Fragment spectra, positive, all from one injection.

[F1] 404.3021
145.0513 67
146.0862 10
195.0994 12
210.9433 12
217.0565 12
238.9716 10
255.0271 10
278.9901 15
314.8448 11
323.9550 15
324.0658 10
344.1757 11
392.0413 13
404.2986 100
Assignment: Formula: undetermined. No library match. tR 438 s.

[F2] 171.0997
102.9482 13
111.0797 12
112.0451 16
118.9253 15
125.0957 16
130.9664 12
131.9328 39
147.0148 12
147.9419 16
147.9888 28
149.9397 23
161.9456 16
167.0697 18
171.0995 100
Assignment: Mass differences fit CH2O2 to 125.0957, C2H4O2 to 111.0797. Formula: undetermined. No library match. tR 422 s.

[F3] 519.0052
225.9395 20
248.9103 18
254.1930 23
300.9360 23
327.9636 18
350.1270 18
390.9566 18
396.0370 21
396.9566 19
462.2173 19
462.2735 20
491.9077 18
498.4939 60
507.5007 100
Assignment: Formula: undetermined. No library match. tR 419 s.

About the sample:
Organism or sample type: Mus musculus
MS platform: maXis 4G
Setting: germ-free
Dose: undiluted
Material: peripheral blood plasma
Extract: methanol
Dataset: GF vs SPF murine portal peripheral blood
